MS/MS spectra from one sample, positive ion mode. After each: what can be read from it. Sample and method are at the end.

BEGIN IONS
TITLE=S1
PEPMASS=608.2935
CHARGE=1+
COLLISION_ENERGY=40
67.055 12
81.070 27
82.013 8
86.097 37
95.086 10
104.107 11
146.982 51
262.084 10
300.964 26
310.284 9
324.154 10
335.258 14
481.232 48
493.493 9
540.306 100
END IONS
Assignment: Fragments with one fitting formula: 104.107 C5H14NO+, 95.086 C7H11+, 86.097 C5H12N+, 81.070 C6H9+, 67.055 C5H7+. Commonly read as 86.097 (leucine or isoleucine immonium), though other structures fit. Eluted at 8.4 min.

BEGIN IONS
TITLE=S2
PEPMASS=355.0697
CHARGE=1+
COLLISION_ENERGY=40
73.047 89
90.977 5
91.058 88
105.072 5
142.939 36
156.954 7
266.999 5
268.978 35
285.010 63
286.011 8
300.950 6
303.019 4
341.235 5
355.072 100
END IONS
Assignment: Likely siloxane background ion. (p = 0.95) The spectrum may be mixed. Eluted at 8.4 min.

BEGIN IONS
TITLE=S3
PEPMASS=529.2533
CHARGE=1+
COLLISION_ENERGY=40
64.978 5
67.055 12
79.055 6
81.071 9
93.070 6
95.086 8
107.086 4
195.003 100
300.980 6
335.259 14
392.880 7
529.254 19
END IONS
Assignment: A weak lead: LPG 18:3, C24H43O9P, [M+Na]+. (p = 0.69). Eluted at 8.5 min.
Fragment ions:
67.055 = C5H7+
79.055 = C6H7+
81.071 = C6H9+
93.070 = C7H9+
95.086 = C7H11+
107.086 = C8H11+
195.003 = C3H9NaO6P+
335.259 = C21H35O3+
529.254 = C24H43NaO9P+ (precursor)

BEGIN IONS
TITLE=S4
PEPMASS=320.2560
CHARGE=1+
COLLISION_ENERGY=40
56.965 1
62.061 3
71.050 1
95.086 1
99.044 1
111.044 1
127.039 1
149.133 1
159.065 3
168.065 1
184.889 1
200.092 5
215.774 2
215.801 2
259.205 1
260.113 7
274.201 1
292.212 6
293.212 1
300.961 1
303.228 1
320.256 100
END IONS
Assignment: Composition C18H35NNaO2+; not identified further. Another ion of the same compound would help confirm this. Eluted at 8.5 min.

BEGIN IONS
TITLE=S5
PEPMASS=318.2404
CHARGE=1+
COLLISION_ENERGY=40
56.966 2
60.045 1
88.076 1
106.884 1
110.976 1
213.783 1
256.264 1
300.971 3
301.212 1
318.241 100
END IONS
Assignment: Fragments with one fitting formula: 88.076 C4H10NO+, 60.045 C2H6NO+. Eluted at 8.5 min.

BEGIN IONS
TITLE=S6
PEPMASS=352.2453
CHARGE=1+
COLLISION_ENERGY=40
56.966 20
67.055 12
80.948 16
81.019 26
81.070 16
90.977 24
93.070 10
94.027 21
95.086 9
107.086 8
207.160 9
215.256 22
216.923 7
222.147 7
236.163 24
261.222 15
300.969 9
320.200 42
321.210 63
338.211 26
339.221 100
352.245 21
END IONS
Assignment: Tentative composition C18H35NNaO4+. Another ion of the same compound would help confirm this. Much of the strong signal is not assigned to this ion. Eluted at 8.5 min.

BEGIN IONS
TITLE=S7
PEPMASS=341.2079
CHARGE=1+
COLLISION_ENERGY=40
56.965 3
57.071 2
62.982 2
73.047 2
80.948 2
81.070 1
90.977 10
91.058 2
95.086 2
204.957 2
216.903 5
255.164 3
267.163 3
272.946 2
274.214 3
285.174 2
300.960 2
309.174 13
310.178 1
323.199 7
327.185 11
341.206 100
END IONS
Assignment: Mass differences fit H2O to 323.199. Fragments with one fitting formula: 95.086 C7H11+, 81.070 C6H9+, 57.071 C4H9+. Eluted at 8.5 min.

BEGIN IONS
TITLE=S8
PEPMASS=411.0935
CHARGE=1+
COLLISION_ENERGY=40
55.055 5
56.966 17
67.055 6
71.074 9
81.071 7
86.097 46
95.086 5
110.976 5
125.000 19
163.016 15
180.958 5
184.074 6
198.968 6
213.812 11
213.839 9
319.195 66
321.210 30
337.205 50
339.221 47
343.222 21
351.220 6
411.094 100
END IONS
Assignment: Fragments with one fitting formula: 95.086 C7H11+, 86.097 C5H12N+, 81.071 C6H9+, 67.055 C5H7+, 55.055 C4H7+. The spectrum may be mixed. Eluted at 8.5 min.

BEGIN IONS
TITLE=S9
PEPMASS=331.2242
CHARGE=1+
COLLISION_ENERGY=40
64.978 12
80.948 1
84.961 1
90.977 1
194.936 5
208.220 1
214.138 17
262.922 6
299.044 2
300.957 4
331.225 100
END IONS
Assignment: Composition C19H32NaO3+; not identified further. Another ion of the same compound would help confirm this. Eluted at 8.5 min.

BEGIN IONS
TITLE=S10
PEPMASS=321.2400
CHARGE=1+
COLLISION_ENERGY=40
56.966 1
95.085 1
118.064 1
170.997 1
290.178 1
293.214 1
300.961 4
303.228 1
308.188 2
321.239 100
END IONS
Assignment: Composition C18H34NaO3+; not identified further. May be an in-source fragment. Eluted at 8.5 min.

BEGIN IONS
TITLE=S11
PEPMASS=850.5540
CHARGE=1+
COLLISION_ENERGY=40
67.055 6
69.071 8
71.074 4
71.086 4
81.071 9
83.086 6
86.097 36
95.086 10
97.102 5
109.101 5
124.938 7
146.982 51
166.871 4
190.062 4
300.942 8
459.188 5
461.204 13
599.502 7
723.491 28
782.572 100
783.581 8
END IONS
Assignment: Fragments with one fitting formula: 109.101 C8H13+, 95.086 C7H11+, 86.097 C5H12N+, 83.086 C6H11+, 81.071 C6H9+, 69.071 C5H9+, 67.055 C5H7+. Commonly read as 86.097 (leucine or isoleucine immonium), though other structures fit. Eluted at 8.5 min.

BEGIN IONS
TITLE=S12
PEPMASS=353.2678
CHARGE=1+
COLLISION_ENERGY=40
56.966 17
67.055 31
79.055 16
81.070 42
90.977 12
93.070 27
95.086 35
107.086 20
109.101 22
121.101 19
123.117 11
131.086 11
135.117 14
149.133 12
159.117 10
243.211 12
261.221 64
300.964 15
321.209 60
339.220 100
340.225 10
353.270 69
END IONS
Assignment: Tentative composition C21H37O4+. (p = 0.88). Eluted at 8.5 min.
Fragment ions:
67.055 = C5H7+
79.055 = C6H7+
81.070 = C6H9+
93.070 = C7H9+
95.086 = C7H11+
107.086 = C8H11+
109.101 = C8H13+
121.101 = C9H13+
123.117 = C9H15+
131.086 = C10H11+
135.117 = C10H15+
149.133 = C11H17+
159.117 = C12H15+
243.211 = C18H27+
261.221 = C18H29O+
353.270 = C21H37O4+ (precursor)

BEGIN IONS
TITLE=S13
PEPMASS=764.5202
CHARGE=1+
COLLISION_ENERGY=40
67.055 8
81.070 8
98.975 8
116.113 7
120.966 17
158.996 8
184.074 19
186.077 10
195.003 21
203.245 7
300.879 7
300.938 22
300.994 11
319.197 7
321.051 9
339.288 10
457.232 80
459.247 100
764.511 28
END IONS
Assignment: Fragments with one fitting formula: 81.070 C6H9+, 67.055 C5H7+. Eluted at 8.5 min.

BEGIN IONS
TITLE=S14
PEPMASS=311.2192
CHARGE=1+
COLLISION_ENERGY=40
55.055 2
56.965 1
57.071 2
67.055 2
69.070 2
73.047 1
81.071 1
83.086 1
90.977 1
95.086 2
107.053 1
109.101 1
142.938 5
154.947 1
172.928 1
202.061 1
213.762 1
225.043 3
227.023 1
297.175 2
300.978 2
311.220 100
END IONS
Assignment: C16H32NaO4+; most likely C16H32O4 as [M+Na]+. No structure assigned. Eluted at 8.5 min.

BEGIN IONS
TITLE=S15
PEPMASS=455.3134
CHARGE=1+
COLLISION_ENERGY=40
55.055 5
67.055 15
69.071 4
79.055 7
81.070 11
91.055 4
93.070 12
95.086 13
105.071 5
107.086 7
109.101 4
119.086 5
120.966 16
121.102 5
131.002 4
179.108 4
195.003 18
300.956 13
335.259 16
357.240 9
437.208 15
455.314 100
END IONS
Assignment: Fragments with one fitting formula: 121.102 C9H13+, 119.086 C9H11+, 109.101 C8H13+, 107.086 C8H11+, 105.071 C8H9+, 95.086 C7H11+, 93.070 C7H9+, 91.055 C7H7+, 81.070 C6H9+, 79.055 C6H7+, 69.071 C5H9+, 67.055 C5H7+. Commonly read as 91.055 (benzyl or tropylium), though other structures fit. The spectrum may be mixed. Eluted at 8.5 min.

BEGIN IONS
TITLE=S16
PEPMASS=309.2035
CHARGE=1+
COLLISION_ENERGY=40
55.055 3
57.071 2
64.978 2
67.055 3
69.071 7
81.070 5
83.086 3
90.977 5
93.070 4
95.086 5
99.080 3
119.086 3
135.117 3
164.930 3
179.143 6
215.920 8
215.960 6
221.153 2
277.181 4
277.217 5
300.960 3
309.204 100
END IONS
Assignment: Tentative composition C16H30NaO4+. This spectrum alone may not be enough to confirm it. (p = 0.82) The spectrum may be mixed. Eluted at 8.5 min.
Fragment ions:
55.055 = C4H7+
57.071 = C4H9+
67.055 = C5H7+
69.071 = C5H9+
81.070 = C6H9+
83.086 = C6H11+
93.070 = C7H9+
95.086 = C7H11+
99.080 = C6H11O+
119.086 = C9H11+
135.117 = C10H15+
179.143 = C12H19O+
221.153 = C12H22NaO2+
309.204 = C16H30NaO4+ (precursor)

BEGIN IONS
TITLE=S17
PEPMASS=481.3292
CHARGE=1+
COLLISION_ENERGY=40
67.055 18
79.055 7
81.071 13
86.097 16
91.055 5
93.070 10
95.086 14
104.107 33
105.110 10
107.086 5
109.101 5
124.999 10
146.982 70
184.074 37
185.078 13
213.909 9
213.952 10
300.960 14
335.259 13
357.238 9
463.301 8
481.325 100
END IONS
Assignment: Fragments with one fitting formula: 109.101 C8H13+, 107.086 C8H11+, 104.107 C5H14NO+, 95.086 C7H11+, 93.070 C7H9+, 91.055 C7H7+, 86.097 C5H12N+, 81.071 C6H9+, 79.055 C6H7+, 67.055 C5H7+. Commonly read as 104.107 (choline), though other structures fit. Eluted at 8.5 min.

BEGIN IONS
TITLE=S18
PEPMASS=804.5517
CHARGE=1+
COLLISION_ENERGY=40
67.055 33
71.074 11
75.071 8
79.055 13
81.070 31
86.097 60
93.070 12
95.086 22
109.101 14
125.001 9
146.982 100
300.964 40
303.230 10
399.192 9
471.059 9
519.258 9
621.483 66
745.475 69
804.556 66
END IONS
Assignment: A weak lead: PC 36:4, C44H80NO8P, [M+Na]+. (p = 0.57). Eluted at 8.5 min.
Fragment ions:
67.055 = C5H7+
79.055 = C6H7+
81.070 = C6H9+
86.097 = C5H12N+
93.070 = C7H9+
95.086 = C7H11+
109.101 = C8H13+
146.982 = C2H5NaO4P+
303.230 = C18H32NaO2+
804.556 = C44H80NNaO8P+ (precursor)

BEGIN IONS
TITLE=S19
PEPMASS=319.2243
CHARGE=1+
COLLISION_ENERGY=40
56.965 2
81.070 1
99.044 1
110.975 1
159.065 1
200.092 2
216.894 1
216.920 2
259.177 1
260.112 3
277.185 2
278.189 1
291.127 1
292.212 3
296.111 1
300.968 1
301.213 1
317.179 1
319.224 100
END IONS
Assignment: Composition C18H32NaO3+; not identified further. May be an in-source fragment. Eluted at 8.5 min.

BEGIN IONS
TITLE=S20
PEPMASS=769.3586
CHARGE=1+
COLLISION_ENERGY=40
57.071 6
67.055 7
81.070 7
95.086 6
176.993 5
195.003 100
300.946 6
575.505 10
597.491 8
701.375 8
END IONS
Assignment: Fragments with one fitting formula: 95.086 C7H11+, 81.070 C6H9+, 67.055 C5H7+, 57.071 C4H9+. Eluted at 8.5 min.

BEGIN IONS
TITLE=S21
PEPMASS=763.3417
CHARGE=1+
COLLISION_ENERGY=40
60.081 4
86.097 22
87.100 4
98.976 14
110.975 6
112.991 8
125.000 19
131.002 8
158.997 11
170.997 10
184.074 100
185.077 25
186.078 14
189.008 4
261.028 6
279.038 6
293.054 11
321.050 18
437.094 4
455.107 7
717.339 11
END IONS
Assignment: Mass differences fit CH2O2 to 717.339. Fragments with one fitting formula: 86.097 C5H12N+. Eluted at 8.5 min.

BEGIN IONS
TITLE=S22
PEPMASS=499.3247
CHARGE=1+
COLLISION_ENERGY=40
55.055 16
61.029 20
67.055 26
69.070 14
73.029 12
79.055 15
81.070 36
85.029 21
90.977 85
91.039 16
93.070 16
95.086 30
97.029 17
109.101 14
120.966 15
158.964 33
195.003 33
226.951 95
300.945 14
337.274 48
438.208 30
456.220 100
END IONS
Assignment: Mass differences fit C6H10O5 to 337.274. Fragments with one fitting formula: 109.101 C8H13+, 97.029 C5H5O2+, 95.086 C7H11+, 93.070 C7H9+, 91.039 C3H7O3+, 85.029 C4H5O2+, 81.070 C6H9+, 79.055 C6H7+, 73.029 C3H5O2+, 69.070 C5H9+, 67.055 C5H7+, 61.029 C2H5O2+, 55.055 C4H7+. The spectrum may be mixed. Eluted at 8.5 min.

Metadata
Organism or sample type: Triticum aestivum
Mass spectrometer: Thermo Q Exactive HF-X Orbitrap
Method: positive polarity, C18
Extract: 80% methanol
Strain: Zhoumai 22
Material: grain
Sample: sample source: wheat grains; cultivar: ZM22
Study: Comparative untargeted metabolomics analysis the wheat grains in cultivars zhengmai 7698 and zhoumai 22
